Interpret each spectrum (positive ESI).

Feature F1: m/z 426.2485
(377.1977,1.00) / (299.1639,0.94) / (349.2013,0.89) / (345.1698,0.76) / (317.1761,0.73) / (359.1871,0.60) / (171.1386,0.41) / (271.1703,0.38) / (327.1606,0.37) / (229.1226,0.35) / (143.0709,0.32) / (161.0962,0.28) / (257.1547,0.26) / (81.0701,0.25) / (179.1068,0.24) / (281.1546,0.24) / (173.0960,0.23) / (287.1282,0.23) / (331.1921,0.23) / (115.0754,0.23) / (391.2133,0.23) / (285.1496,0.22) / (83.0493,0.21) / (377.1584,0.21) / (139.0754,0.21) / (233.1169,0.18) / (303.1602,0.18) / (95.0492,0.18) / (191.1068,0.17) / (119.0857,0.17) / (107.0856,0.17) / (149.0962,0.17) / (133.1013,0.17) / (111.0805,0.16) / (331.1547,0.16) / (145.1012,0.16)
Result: C22H36NO7+; most likely C22H32O7 as [M+NH4]+. No structure assigned. It comes off at 559 s.
Peaks: 349.2013 = C20H29O5+ (loss of C2H7NO2); 345.1698 = C20H25O5+ (loss of C2H11NO2); 331.1547 = C19H23O5+ (loss of C3H13NO2); 299.1639 = C19H23O3+; 281.1546 = C19H21O2+; 233.1169 = C14H17O3+; 229.1226 = C15H17O2+; 191.1068 = C12H15O2+; 179.1068 = C11H15O2+; 173.0960 = C12H13O+; 171.1386 = C10H19O2+; 161.0962 = C11H13O+; 149.0962 = C10H13O+; 145.1012 = C11H13+; 143.0709 = C7H11O3+; 139.0754 = C8H11O2+; 133.1013 = C10H13+; 119.0857 = C9H11+; 115.0754 = C6H11O2+; 111.0805 = C7H11O+; 107.0856 = C8H11+; 95.0492 = C6H7O+; 83.0493 = C5H7O+; 81.0701 = C6H9+

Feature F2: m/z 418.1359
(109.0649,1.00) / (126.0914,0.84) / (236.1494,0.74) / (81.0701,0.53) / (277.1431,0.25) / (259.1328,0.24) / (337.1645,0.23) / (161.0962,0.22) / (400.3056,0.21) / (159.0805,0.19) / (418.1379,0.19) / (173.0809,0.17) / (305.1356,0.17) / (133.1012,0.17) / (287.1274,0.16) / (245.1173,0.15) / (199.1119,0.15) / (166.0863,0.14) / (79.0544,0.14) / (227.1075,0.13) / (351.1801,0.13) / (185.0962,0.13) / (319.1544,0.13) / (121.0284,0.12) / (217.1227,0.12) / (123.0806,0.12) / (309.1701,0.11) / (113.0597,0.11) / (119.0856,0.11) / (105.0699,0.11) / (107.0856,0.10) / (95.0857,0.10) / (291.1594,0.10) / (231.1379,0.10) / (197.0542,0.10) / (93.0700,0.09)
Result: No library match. Formula: undetermined. Low-mass fragments fit 173.0809 C8H13O4+, 133.1012 C10H13+, 126.0914 C7H12NO+, 123.0806 C8H11O+, 119.0856 C9H11+, 113.0597 C6H9O2+, 109.0649 C7H9O+, 107.0856 C8H11+, 105.0699 C8H9+, 95.0857 C7H11+, 93.0700 C7H9+, 81.0701 C6H9+, 79.0544 C6H7+. It comes off at 558 s.

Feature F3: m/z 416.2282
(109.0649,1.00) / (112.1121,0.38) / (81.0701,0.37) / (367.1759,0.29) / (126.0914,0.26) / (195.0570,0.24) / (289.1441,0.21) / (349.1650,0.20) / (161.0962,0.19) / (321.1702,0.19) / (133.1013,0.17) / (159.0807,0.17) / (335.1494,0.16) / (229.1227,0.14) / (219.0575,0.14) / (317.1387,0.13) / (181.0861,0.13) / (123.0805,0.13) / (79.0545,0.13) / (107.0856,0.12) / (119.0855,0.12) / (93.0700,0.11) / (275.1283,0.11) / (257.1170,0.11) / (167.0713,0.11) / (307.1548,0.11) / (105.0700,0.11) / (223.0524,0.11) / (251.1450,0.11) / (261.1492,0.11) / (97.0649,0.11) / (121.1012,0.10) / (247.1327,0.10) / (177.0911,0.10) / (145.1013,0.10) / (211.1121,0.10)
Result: Best ion formula, uncertain: C20H34NO8+. This scan alone may not settle the call. It comes off at 540 s.
Peaks: 367.1759 = C19H27O7+ (loss of CH7NO); 349.1650 = C19H25O6+ (loss of CH9NO2); 335.1494 = C18H23O6+ (loss of C2H11NO2); 321.1702 = C18H25O5+ (loss of C2H9NO3); 317.1387 = C18H21O5+ (loss of C2H13NO3); 307.1548 = C17H23O5+; 289.1441 = C17H21O4+; 211.1121 = C15H15O+; 181.0861 = C10H13O3+; 177.0911 = C11H13O2+; 167.0713 = C9H11O3+; 161.0962 = C11H13O+; 159.0807 = C11H11O+; 145.1013 = C11H13+; 133.1013 = C10H13+; 123.0805 = C8H11O+; 121.1012 = C9H13+; 119.0855 = C9H11+; 109.0649 = C7H9O+; 107.0856 = C8H11+; 105.0700 = C8H9+; 97.0649 = C6H9O+; 93.0700 = C7H9+; 81.0701 = C6H9+; 79.0545 = C6H7+

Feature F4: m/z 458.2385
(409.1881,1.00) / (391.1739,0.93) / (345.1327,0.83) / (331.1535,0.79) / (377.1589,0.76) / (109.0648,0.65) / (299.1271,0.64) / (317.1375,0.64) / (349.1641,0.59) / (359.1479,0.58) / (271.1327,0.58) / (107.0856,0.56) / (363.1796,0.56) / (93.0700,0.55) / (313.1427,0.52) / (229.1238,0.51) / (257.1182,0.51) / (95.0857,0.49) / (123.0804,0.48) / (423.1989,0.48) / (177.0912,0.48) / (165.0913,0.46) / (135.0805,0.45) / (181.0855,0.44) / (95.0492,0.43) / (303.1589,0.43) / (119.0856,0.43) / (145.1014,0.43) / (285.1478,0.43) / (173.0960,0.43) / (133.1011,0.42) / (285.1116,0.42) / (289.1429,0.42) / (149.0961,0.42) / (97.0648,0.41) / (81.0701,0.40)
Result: C22H36NO9+; most likely C22H32O9 as [M+NH4]+. No structure assigned. It comes off at 539 s.
Peaks: 377.1589 = C20H25O7+ (loss of C2H11NO2); 363.1796 = C20H27O6+ (loss of C2H9NO3); 349.1641 = C19H25O6+; 345.1327 = C19H21O6+; 331.1535 = C19H23O5+; 313.1427 = C19H21O4+; 181.0855 = C10H13O3+; 177.0912 = C11H13O2+; 173.0960 = C12H13O+; 165.0913 = C10H13O2+; 149.0961 = C10H13O+; 145.1014 = C11H13+; 135.0805 = C9H11O+; 133.1011 = C10H13+; 123.0804 = C8H11O+; 119.0856 = C9H11+; 109.0648 = C7H9O+; 107.0856 = C8H11+; 97.0648 = C6H9O+; 95.0857 = C7H11+; 95.0492 = C6H7O+; 93.0700 = C7H9+; 81.0701 = C6H9+

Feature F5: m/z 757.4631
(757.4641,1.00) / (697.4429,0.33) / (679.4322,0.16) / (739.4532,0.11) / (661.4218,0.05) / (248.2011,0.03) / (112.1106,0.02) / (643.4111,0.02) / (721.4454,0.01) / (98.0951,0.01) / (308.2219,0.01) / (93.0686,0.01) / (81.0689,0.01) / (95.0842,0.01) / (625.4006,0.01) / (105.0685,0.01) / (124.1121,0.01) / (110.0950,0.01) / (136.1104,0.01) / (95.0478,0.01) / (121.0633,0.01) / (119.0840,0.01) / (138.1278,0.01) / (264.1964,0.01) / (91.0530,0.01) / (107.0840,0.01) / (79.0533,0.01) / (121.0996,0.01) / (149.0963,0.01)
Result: C42H65N2O10+; most likely C42H64N2O10 as [M+H]+. No structure assigned. It comes off at 550 s.
Peaks: 757.4641 = precursor; 739.4532 = C42H63N2O9+ (loss of H2O); 697.4429 = C40H61N2O8+ (loss of C2H4O2); 679.4322 = C40H59N2O7+ (loss of C2H6O3); 661.4218 = C40H57N2O6+ (loss of C2H8O4); 643.4111 = C40H55N2O5+; 248.2011 = C16H26NO+
Structure candidates for C42H64N2O10 [M+H]+, most likely first: CNCCNCC1(O)C2OC(=O)C=C2C2C(CC3(O)C2(C)CCC2C3(O)CC3CC(C(C)C4CCCC4)CCC4C(O)CCC2(C=O)C34OC(C)=O)C1O (in silico), p=5%; CNCCNCC1(O)C2OC(=O)C=C2C2C(CC3(OC(C)=O)C2(C)CCC2C3(O)CC3CC(C(C)C4CCCC4)CCC4C(O)CCC2(C=O)C34O)C1O (in silico), p=3%; CNCCNCC1(O)C2OC(=O)C=C2C2C(CC3(O)C2(C)CCC2C3(O)CC3CC(C(C)C4CCCC4)CCC4C(OC(C)=O)CCC2(C=O)C34O)C1O (in silico), p=3%; other, p=89%

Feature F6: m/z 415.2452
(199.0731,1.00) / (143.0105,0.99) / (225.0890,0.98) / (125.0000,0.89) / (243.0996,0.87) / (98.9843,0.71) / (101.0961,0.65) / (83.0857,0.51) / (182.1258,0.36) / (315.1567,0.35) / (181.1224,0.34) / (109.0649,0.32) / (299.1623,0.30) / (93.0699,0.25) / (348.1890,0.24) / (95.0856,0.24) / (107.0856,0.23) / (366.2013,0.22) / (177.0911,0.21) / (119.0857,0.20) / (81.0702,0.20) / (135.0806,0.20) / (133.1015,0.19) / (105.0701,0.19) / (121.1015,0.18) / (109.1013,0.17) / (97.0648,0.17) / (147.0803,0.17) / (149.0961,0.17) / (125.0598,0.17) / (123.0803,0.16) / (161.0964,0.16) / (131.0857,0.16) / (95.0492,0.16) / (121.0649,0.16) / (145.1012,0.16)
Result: Likely bis(2-butoxyethyl) 2-(3-hydroxybutoxy)ethyl phosphate, CCCCOCCOP(=O)(OCCOCCCC)OCCOCCC(C)O or a close isomer (C18H39O8P, [M+H]+). Likely class: Organic phosphoric acids and derivatives. It comes off at 541 s.
Peaks: 315.1567 = C12H28O7P+; 299.1623 = C12H28O6P+; 243.0996 = C8H20O6P+; 225.0890 = C8H18O5P+; 199.0731 = C6H16O5P+; 181.1224 = C11H17O2+; 177.0911 = C11H13O2+; 161.0964 = C11H13O+; 149.0961 = C10H13O+; 147.0803 = C10H11O+; 145.1012 = C11H13+; 143.0105 = C2H8O5P+; 135.0806 = C9H11O+; 133.1015 = C10H13+; 131.0857 = C10H11+; 125.0598 = C7H9O2+; 125.0000 = C2H6O4P+; 123.0803 = C8H11O+; 121.1015 = C9H13+; 121.0649 = C8H9O+; 119.0857 = C9H11+; 109.1013 = C8H13+; 109.0649 = C7H9O+; 107.0856 = C8H11+; 105.0701 = C8H9+; 101.0961 = C6H13O+; 98.9843 = H4O4P+; 97.0648 = C6H9O+; 95.0856 = C7H11+; 95.0492 = C6H7O+; 93.0699 = C7H9+; 83.0857 = C6H11+; 81.0702 = C6H9+

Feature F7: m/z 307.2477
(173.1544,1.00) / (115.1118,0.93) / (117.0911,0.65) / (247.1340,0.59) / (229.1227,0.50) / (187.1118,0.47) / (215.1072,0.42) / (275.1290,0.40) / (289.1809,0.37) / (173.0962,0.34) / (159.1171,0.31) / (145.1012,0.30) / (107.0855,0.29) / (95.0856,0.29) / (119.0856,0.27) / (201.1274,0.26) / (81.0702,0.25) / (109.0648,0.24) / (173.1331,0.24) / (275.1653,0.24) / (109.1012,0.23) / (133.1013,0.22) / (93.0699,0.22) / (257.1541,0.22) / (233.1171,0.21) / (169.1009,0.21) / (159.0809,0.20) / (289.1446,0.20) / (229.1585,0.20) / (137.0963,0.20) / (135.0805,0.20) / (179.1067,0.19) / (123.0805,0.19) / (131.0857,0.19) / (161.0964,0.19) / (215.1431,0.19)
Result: C16H35O5+; most likely C16H34O5 as [M+H]+. No structure assigned. It comes off at 553 s.

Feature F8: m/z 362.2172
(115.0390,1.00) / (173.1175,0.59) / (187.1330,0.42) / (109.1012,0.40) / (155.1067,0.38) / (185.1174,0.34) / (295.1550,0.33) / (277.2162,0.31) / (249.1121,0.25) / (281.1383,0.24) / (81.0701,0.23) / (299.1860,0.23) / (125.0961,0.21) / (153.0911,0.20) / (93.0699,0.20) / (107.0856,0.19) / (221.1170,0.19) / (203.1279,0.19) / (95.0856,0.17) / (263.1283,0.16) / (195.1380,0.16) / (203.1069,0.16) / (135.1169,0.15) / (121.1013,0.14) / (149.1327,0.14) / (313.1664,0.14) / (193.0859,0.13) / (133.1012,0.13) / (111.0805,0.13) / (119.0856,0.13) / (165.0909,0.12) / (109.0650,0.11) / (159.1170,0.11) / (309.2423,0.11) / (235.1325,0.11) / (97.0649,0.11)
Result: Best ion formula, uncertain: C17H32NO7+. It comes off at 549 s.
Peaks: 299.1860 = C16H27O5+ (loss of CH5NO2); 295.1550 = C16H23O5+ (loss of CH9NO2); 281.1383 = C15H21O5+ (loss of C2H11NO2); 263.1283 = C15H19O4+ (loss of C2H13NO3); 249.1121 = C14H17O4+; 235.1325 = C14H19O3+; 203.1279 = C10H19O4+; 195.1380 = C12H19O2+; 193.0859 = C11H13O3+; 187.1330 = C10H19O3+; 185.1174 = C10H17O3+; 173.1175 = C9H17O3+; 165.0909 = C10H13O2+; 159.1170 = C12H15+; 155.1067 = C9H15O2+; 153.0911 = C9H13O2+; 149.1327 = C11H17+; 135.1169 = C10H15+; 133.1012 = C10H13+; 125.0961 = C8H13O+; 121.1013 = C9H13+; 119.0856 = C9H11+; 115.0390 = C5H7O3+; 111.0805 = C7H11O+; 109.1012 = C8H13+; 109.0650 = C7H9O+; 107.0856 = C8H11+; 97.0649 = C6H9O+; 95.0856 = C7H11+; 93.0699 = C7H9+; 81.0701 = C6H9+

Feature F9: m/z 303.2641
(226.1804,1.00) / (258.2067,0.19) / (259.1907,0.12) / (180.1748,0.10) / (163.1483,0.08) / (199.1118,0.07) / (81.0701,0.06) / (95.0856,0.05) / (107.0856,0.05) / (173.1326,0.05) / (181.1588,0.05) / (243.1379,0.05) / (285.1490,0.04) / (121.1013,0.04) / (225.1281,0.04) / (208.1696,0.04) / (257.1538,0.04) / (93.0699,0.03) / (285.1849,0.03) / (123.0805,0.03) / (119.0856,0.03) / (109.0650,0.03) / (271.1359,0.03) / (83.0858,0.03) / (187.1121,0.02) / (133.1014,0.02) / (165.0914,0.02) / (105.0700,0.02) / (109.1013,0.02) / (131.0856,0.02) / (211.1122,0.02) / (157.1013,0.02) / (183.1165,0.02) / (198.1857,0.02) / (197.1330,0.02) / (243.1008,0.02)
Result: Best ion formula, uncertain: C16H35N2O3+. It comes off at 553 s.
Peaks: 258.2067 = C14H28NO3+ (loss of C2H7N); 226.1804 = C13H24NO2+ (loss of C3H11NO); 163.1483 = C12H19+; 121.1013 = C9H13+; 107.0856 = C8H11+; 95.0856 = C7H11+; 81.0701 = C6H9+

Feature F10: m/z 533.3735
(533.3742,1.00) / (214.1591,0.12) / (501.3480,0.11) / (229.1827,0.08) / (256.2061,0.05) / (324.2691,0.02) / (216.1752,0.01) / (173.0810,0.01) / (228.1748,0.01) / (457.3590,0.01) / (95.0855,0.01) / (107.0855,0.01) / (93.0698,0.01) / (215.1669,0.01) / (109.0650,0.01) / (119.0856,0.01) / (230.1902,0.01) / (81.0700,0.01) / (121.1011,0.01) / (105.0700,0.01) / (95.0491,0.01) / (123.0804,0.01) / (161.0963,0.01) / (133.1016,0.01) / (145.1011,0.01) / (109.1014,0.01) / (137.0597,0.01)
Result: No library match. Candidate ion formulas, none certain: C34H49N2O3+, score 0.59. The first would be C34H48N2O3 as [M+H]+. If C34H49N2O3+: assigned ions: 501.3480 C33H45N2O2+, 457.3590 C32H45N2+, 324.2691 C23H34N+, 256.2061 C18H26N+, 230.1902 C16H24N+, 228.1748 C16H22N+, 216.1752 C15H22N+, 214.1591 C15H20N+, 161.0963 C11H13O+, 145.1011 C11H13+, 137.0597 C8H9O2+, 133.1016 C10H13+, 123.0804 C8H11O+, 121.1011 C9H13+, 119.0856 C9H11+, 109.1014 C8H13+, 109.0650 C7H9O+, 107.0855 C8H11+, 105.0700 C8H9+, 95.0855 C7H11+, 95.0491 C6H7O+, 93.0698 C7H9+, 81.0700 C6H9+. Neutral losses: CH4O to 501.3480. It comes off at 551 s.

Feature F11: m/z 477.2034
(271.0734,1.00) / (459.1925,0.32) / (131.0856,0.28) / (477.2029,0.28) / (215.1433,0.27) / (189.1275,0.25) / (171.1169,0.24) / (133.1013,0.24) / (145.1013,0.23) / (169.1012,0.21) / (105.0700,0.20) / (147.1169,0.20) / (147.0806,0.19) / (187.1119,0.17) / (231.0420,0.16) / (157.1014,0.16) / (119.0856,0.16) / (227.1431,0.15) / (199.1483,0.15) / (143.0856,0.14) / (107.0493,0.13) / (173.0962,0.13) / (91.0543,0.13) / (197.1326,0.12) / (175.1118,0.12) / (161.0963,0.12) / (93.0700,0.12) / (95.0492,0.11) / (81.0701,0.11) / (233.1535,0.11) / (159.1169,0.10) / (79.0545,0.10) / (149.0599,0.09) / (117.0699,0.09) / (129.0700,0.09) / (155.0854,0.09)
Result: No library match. Candidate ion formulas, none certain: C25H34O7P+, score 0.77. The first would be C25H33O7P as [M+H]+. If C25H34O7P+: peaks explained: 459.1925 C25H32O6P+, 271.0734 C12H16O5P+, 233.1535 C15H21O2+, 231.0420 C9H12O5P+, 227.1431 C16H19O+, 215.1433 C15H19O+, 199.1483 C15H19+, 197.1326 C15H17+, 189.1275 C13H17O+, 187.1119 C13H15O+, 175.1118 C12H15O+, 173.0962 C12H13O+, 171.1169 C13H15+, 169.1012 C13H13+, 161.0963 C11H13O+, 159.1169 C12H15+, 157.1014 C12H13+, 155.0854 C12H11+, 149.0599 C9H9O2+, 147.1169 C11H15+, 147.0806 C10H11O+, 145.1013 C11H13+, 143.0856 C11H11+, 133.1013 C10H13+, 131.0856 C10H11+, 129.0700 C10H9+, 119.0856 C9H11+, 117.0699 C9H9+, 107.0493 C7H7O+, 105.0700 C8H9+, 95.0492 C6H7O+, 93.0700 C7H9+, 91.0543 C7H7+, 81.0701 C6H9+, 79.0545 C6H7+. Neutral losses: H2O to 459.1925. It comes off at 542 s.

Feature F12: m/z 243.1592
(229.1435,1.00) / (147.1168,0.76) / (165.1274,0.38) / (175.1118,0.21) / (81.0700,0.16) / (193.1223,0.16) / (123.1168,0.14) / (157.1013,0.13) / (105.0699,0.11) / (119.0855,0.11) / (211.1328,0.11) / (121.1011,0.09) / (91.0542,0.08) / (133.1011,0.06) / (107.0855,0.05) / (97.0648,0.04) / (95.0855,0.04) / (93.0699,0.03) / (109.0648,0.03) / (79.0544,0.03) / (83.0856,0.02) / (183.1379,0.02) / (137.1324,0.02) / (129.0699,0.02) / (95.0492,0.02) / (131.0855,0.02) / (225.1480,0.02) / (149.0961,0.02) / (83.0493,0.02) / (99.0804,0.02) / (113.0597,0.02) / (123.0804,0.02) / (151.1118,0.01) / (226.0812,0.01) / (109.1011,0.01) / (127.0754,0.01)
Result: A weak lead: FA 12:2;O2 methyl ester, C13H22O4, [M+H]+. It comes off at 543 s.
Peaks: 229.1435 = C12H21O4+ (loss of CH2); 211.1328 = C12H19O3+ (loss of CH4O); 193.1223 = C12H17O2+ (loss of CH6O2); 175.1118 = C12H15O+ (loss of CH8O3); 165.1274 = C11H17O+ (loss of C2H6O3); 157.1013 = C12H13+ (loss of CH10O4); 147.1168 = C11H15+ (loss of C2H8O4); 133.1011 = C10H13+; 123.1168 = C9H15+; 121.1011 = C9H13+; 119.0855 = C9H11+; 107.0855 = C8H11+; 105.0699 = C8H9+; 97.0648 = C6H9O+; 91.0542 = C7H7+; 81.0700 = C6H9+

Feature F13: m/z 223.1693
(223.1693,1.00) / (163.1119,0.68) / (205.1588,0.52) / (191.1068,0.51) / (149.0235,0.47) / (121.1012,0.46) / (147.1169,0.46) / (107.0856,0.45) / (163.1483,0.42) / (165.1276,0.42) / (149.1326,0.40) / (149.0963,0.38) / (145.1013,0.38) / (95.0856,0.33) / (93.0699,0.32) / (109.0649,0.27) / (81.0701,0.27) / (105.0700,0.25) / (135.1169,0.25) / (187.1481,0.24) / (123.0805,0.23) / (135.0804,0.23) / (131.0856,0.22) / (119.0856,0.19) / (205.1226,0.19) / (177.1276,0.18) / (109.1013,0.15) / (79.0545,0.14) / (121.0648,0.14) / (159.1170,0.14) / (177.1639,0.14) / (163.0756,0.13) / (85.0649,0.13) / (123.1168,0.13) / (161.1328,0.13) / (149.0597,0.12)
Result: C14H23O2+; most likely C14H22O2 as [M+H]+. No structure assigned. It comes off at 538 s.
Peaks: 223.1693 = precursor; 205.1588 = C14H21O+ (loss of H2O); 187.1481 = C14H19+ (loss of 2 H2O); 177.1639 = C13H21+ (loss of CH2O2); 177.1276 = C12H17O+ (loss of C2H6O); 165.1276 = C11H17O+ (loss of C3H6O); 163.1483 = C12H19+ (loss of C2H4O2); 163.1119 = C11H15O+ (loss of C3H8O); 161.1328 = C12H17+ (loss of C2H6O2); 159.1170 = C12H15+ (loss of C2H8O2); 149.1326 = C11H17+ (loss of C3H6O2); 149.0963 = C10H13O+ (loss of C4H10O); 147.1169 = C11H15+ (loss of C3H8O2); 145.1013 = C11H13+ (loss of C3H10O2); 135.1169 = C10H15+ (loss of C4H8O2); 135.0804 = C9H11O+ (loss of C5H12O); 123.1168 = C9H15+; 123.0805 = C8H11O+; 121.1012 = C9H13+; 121.0648 = C8H9O+; 119.0856 = C9H11+; 109.1013 = C8H13+; 109.0649 = C7H9O+; 107.0856 = C8H11+; 105.0700 = C8H9+; 95.0856 = C7H11+; 93.0699 = C7H9+; 85.0649 = C5H9O+; 81.0701 = C6H9+; 79.0545 = C6H7+

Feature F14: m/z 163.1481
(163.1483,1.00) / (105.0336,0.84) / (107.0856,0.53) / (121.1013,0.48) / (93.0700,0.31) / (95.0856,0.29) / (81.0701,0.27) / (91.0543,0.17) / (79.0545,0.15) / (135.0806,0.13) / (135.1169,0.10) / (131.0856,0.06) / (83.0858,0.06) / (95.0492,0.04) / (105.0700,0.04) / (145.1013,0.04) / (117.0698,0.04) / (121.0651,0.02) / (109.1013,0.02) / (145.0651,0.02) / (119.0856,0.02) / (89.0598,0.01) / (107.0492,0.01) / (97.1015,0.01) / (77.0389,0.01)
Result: Composition C12H19+; not identified further. Possibly formed in the source. It comes off at 552 s.
Peaks: 163.1483 = precursor; 135.1169 = C10H15+ (loss of C2H4); 121.1013 = C9H13+ (loss of C3H6); 107.0856 = C8H11+ (loss of C4H8); 105.0700 = C8H9+ (loss of C4H10); 95.0856 = C7H11+ (loss of C5H8); 93.0700 = C7H9+ (loss of C5H10); 91.0543 = C7H7+ (loss of C5H12); 83.0858 = C6H11+ (loss of C6H8); 81.0701 = C6H9+ (loss of C6H10); 79.0545 = C6H7+ (loss of C6H12)

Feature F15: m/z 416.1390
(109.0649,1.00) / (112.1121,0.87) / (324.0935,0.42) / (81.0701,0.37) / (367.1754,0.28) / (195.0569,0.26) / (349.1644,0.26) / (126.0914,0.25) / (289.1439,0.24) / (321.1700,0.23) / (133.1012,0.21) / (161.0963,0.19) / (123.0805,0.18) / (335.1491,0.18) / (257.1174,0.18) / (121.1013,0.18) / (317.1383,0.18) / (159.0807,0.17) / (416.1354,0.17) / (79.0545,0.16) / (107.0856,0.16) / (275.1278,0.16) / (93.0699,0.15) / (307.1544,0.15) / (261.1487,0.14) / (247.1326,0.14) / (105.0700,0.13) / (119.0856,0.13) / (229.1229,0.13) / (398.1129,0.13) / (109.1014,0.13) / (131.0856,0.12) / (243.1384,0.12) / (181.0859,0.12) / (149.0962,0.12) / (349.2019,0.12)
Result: Best ion formula, uncertain: C20H28Cl2NO4+. It comes off at 542 s.
Peaks: 416.1354 = precursor; 317.1383 = C15H24ClNO4+•; 289.1439 = C17H21O4+; 275.1278 = C16H19O4+; 261.1487 = C16H21O3+; 257.1174 = C13H20ClNO2+•; 247.1326 = C15H19O3+; 243.1384 = C16H19O2+; 229.1229 = C15H17O2+; 195.0569 = C11H12ClO+; 181.0859 = C10H13O3+; 161.0963 = C11H13O+; 159.0807 = C11H11O+; 149.0962 = C10H13O+; 133.1012 = C10H13+; 131.0856 = C10H11+; 126.0914 = C7H12NO+; 123.0805 = C8H11O+; 121.1013 = C9H13+; 119.0856 = C9H11+; 112.1121 = C7H14N+; 109.1014 = C8H13+; 109.0649 = C7H9O+; 107.0856 = C8H11+; 105.0700 = C8H9+; 93.0699 = C7H9+; 81.0701 = C6H9+; 79.0545 = C6H7+

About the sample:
Acquired on: Q Exactive
Preparation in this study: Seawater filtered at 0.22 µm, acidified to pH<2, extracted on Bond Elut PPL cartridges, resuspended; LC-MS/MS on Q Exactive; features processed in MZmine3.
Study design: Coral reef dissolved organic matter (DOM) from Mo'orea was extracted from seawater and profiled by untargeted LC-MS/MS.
Method: Q Exactive LC-MS/MS, PPL extract
Run type: standard
Data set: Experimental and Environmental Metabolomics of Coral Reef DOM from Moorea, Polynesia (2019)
